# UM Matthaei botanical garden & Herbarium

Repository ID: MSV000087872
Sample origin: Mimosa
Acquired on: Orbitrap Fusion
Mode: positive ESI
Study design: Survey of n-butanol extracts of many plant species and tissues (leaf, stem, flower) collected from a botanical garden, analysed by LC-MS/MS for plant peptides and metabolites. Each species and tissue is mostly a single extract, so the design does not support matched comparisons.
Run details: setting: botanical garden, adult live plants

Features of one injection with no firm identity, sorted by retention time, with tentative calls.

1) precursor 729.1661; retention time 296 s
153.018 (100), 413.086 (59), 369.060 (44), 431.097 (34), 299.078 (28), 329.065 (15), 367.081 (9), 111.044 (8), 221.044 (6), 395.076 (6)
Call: Ion C34H33O18+, likely [M+H]+ of C34H32O18; structure open. Likely class: Flavonoids. Estimated probability 0.85.

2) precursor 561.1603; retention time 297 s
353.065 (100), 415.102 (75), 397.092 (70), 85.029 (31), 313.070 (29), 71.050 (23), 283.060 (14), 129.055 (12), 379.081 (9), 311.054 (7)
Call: Likely cassiaoccidentalin A, CC1OC(c2c(O)cc3oc(-c4ccc(O)cc4)cc(=O)c3c2O)C(OC2OC(C)C(O)C(O)C2O)C(=O)C1O or a close isomer (C27H28O13, [M+H]+). Likely class: Flavonoids. Estimated probability 0.84.
Possible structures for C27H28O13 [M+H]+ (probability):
- cassiaoccidentalin A, CC1OC(c2c(O)cc3oc(-c4ccc(O)cc4)cc(=O)c3c2O)C(OC2OC(C)C(O)C(O)C2O)C(=O)C1O 15%
- CC1OC(c2c(O)cc(O)c3c(=O)cc(-c4ccc(O)cc4)oc23)C(OC2OC(C)C(O)C(O)C2O)C(=O)C1O 4%
- not listed 81%

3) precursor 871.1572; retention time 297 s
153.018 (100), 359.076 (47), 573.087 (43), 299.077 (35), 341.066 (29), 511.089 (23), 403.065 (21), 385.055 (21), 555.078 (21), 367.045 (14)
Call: Formula: undetermined. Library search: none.

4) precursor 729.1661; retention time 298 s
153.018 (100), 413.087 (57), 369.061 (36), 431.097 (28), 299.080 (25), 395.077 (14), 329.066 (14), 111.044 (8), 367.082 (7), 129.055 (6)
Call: Peaks explained: 413.087 C21H17O9+, 369.061 C19H13O8+. Ion C34H33O18+, likely [M+H]+ of C34H32O18; structure open. Likely class: Flavonoids. Estimated probability 0.86.

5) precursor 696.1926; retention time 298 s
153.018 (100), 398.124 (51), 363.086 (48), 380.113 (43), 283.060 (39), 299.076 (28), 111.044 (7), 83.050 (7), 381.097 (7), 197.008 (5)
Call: Fragments: 398.124 C21H20NO7+, 380.113 C21H18NO6+, 363.086 C21H15O6+. Best ion formula, uncertain: C34H34NO15+. Estimated probability 0.66.

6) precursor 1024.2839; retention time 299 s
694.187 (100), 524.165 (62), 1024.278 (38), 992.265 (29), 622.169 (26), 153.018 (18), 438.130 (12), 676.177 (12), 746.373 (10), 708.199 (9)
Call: Mass differences fit CH4O to 992.265. Formula: undetermined. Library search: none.

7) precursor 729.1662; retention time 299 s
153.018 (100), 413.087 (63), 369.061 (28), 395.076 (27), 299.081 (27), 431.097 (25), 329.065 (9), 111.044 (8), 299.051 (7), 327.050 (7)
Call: Ion C34H33O18+, likely [M+H]+ of C34H32O18; structure open. Likely class: Flavonoids. Estimated probability 0.86.

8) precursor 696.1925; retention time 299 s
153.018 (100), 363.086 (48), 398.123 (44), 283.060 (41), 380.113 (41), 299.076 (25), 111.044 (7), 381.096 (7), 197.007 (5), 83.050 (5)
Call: Best ion formula, uncertain: C34H34NO15+. Estimated probability 0.66.

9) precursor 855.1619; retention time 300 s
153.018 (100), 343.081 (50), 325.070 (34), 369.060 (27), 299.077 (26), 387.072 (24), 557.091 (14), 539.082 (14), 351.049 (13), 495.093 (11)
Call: Formula: undetermined. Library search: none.

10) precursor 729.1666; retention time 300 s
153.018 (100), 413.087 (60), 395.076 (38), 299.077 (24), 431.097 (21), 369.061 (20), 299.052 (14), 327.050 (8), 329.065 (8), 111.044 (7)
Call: Ion C34H33O18+, likely [M+H]+ of C34H32O18; structure open. Likely class: Flavonoids. Estimated probability 0.86.

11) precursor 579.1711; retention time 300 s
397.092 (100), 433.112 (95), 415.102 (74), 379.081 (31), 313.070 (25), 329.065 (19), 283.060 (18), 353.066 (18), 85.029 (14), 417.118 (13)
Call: Peaks explained: 397.092 C21H17O8+, 353.066 C19H13O7+, 329.065 C17H13O7+, 283.060 C16H11O5+, 85.029 C4H5O2+. Tentatively CC1OC(OC2C(c3c(O)cc4oc(-c5ccc(O)c(O)c5)cc(=O)c4c3O)OC(C)C(O)C2O)C(O)C(O)C1O or a related isomer (C27H30O14, [M+H]+).

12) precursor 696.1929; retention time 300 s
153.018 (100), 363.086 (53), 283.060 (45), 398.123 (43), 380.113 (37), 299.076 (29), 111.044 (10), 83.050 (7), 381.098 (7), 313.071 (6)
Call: Best ion formula, uncertain: C34H34NO15+. Estimated probability 0.66.

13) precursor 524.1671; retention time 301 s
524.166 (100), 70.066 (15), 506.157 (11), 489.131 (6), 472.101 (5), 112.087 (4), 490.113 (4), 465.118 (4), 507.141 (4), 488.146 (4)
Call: Mass differences fit H2O + NH3 to 489.131. Fragments with one fitting formula: 112.087 C5H10N3+, 70.066 C4H8N+. Often a marker: 70.066 (proline immonium); isomers are possible. Ranked ion formulas (unconfirmed): C26H26N3O9+ 0.36. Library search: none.

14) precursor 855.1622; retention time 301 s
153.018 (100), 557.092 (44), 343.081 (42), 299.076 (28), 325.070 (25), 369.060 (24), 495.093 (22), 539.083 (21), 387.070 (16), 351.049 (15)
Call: Formula: undetermined. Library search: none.

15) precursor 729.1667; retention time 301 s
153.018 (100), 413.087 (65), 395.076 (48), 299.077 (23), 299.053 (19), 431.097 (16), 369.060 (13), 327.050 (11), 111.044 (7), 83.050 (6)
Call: Main product ions: 413.087 C21H17O9+, 395.076 C21H15O8+, 327.050 C17H11O7+, 299.077 C13H15O8+, 111.044 C6H7O2+, 83.050 C5H7O+. Ion C34H33O18+, likely [M+H]+ of C34H32O18; structure open. Likely class: Flavonoids. Estimated probability 0.86.

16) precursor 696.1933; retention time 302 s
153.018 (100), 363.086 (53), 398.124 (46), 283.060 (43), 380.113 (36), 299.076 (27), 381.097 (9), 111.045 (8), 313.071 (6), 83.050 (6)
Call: Assigned ions: 398.124 C21H20NO7+, 380.113 C21H18NO6+, 363.086 C21H15O6+, 283.060 C16H11O5+. Best ion formula, uncertain: C34H34NO15+. Estimated probability 0.66.

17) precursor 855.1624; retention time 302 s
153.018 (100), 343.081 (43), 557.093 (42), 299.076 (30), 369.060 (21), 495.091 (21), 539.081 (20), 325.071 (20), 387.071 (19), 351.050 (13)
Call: Formula: undetermined. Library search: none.

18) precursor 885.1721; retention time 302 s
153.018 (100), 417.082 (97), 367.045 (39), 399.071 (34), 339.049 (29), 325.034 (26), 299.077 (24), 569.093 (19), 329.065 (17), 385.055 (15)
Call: Formula: undetermined. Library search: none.

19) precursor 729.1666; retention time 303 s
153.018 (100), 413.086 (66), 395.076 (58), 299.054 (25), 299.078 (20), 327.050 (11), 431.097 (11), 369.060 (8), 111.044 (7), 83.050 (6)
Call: Fragments: 431.097 C21H19O10+, 413.086 C21H17O9+, 395.076 C21H15O8+, 327.050 C17H11O7+, 299.078 C13H15O8+, 111.044 C6H7O2+. Ion C34H33O18+, likely [M+H]+ of C34H32O18; structure open. Likely class: Flavonoids. Estimated probability 0.86.

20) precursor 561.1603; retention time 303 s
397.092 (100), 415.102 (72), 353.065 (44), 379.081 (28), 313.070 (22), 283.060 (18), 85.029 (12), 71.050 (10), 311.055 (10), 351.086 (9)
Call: Likely cassiaoccidentalin A, CC1OC(c2c(O)cc3oc(-c4ccc(O)cc4)cc(=O)c3c2O)C(OC2OC(C)C(O)C(O)C2O)C(=O)C1O or a close isomer (C27H28O13, [M+H]+). Likely class: Flavonoids. Estimated probability 0.88.
Possible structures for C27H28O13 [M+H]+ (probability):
- cassiaoccidentalin A, CC1OC(c2c(O)cc3oc(-c4ccc(O)cc4)cc(=O)c3c2O)C(OC2OC(C)C(O)C(O)C2O)C(=O)C1O 16%
- CC1OC(c2c(O)cc(O)c3c(=O)cc(-c4ccc(O)cc4)oc23)C(OC2OC(C)C(O)C(O)C2O)C(=O)C1O 4%
- not listed 80%

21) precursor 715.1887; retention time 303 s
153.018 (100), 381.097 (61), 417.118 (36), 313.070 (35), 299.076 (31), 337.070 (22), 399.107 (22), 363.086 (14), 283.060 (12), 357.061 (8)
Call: Formula: undetermined. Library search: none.

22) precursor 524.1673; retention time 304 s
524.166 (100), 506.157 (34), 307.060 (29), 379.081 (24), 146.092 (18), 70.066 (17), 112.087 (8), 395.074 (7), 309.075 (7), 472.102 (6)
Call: Fragments with one fitting formula: 146.092 C5H12N3O2+, 112.087 C5H10N3+, 70.066 C4H8N+. Often a marker: 70.066 (proline immonium); isomers are possible. Ranked ion formulas (unconfirmed): C24H26ClF3N5O3+ 0.86; C26H26N3O9+ 0.14. The first would be C24H25ClF3N5O3 as [M+H]+. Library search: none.

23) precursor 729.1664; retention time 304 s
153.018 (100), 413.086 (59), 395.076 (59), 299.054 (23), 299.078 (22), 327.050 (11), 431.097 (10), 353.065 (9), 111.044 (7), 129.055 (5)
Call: Ion C34H33O18+, likely [M+H]+ of C34H32O18; structure open. Likely class: Flavonoids. Estimated probability 0.86.

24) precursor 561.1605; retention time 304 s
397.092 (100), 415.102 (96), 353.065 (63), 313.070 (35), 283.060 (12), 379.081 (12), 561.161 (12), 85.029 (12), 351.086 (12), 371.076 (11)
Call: Ion C27H29O13+, likely [M+H]+ of C27H28O13; structure open. Likely class: Flavonoids. Estimated probability 0.93.
Possible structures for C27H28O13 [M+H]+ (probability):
- Apimaysin, CC1OC(c2c(O)cc3oc(-c4ccc(O)cc4)cc(=O)c3c2O)C(OC2OC(C)C(O)C(O)C2O)C(O)C1=O 30%
- CC1OC(c2c(O)cc(O)c3c(=O)cc(-c4ccc(O)cc4)oc23)C(OC2OC(C)C(O)C(O)C2O)C(=O)C1O 24%
- not listed 46%

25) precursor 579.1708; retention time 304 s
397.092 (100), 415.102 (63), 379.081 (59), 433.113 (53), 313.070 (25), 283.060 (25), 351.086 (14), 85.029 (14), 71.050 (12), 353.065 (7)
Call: Tentatively isovitexin 2''-O-rhamnoside, CC1OC(OC2C(c3c(O)cc4oc(-c5ccc(O)cc5)cc(=O)c4c3O)OC(CO)C(O)C2O)C(O)C(O)C1O or a related isomer (C27H30O14, [M+H]+). Estimated probability 0.68.

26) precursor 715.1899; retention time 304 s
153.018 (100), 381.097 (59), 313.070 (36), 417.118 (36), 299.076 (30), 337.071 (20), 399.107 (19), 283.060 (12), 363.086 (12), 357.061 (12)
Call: Formula: undetermined. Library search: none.

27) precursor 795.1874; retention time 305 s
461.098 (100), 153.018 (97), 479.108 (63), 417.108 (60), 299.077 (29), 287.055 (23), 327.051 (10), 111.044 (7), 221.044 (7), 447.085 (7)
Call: Formula: undetermined. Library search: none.

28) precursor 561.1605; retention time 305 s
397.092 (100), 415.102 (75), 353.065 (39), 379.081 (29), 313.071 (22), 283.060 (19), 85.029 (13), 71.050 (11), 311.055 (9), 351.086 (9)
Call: Likely cassiaoccidentalin A, CC1OC(c2c(O)cc3oc(-c4ccc(O)cc4)cc(=O)c3c2O)C(OC2OC(C)C(O)C(O)C2O)C(=O)C1O or a close isomer (C27H28O13, [M+H]+). Likely class: Flavonoids. Estimated probability 0.86.

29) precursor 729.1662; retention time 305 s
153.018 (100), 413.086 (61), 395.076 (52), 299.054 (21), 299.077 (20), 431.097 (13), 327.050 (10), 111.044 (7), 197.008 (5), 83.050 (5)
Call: Ion C34H33O18+, likely [M+H]+ of C34H32O18; structure open. Likely class: Flavonoids. Estimated probability 0.86.

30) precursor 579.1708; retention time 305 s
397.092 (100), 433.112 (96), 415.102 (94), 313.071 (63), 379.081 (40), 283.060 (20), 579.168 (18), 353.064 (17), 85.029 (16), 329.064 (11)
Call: Peaks explained: 397.092 C21H17O8+, 313.071 C17H13O6+, 85.029 C4H5O2+. Tentatively CC1OC(OC2C(c3c(O)cc4oc(-c5ccc(O)c(O)c5)cc(=O)c4c3O)OC(C)C(O)C2O)C(O)C(O)C1O or a related isomer (C27H30O14, [M+H]+).

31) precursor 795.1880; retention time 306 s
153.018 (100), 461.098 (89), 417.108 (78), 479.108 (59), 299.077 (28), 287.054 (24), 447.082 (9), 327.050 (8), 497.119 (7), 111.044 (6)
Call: Fragments with one fitting formula: 111.044 C6H7O2+. Formula: undetermined. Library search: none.

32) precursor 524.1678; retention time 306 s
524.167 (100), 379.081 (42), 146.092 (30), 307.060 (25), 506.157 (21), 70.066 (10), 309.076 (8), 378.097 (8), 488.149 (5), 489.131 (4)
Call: Mass differences fit 2 H2O to 488.149. Fragments with one fitting formula: 146.092 C5H12N3O2+, 70.066 C4H8N+. Often a marker: 70.066 (proline immonium); isomers are possible. Ranked ion formulas (unconfirmed): C26H26N3O9+ 0.09. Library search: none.

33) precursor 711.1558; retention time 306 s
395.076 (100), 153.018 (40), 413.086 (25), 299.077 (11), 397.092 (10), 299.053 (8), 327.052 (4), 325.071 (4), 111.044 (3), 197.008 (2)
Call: Best ion formula, uncertain: C34H31O17+. This ion alone may not settle the call. Estimated probability 0.90.

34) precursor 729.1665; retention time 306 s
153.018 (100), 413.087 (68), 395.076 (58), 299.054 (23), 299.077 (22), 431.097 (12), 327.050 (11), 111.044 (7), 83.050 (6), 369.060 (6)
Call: Fragment formulas: 431.097 C21H19O10+, 413.087 C21H17O9+, 395.076 C21H15O8+, 299.077 C13H15O8+. Ion C34H33O18+, likely [M+H]+ of C34H32O18; structure open. Likely class: Flavonoids. Estimated probability 0.86.
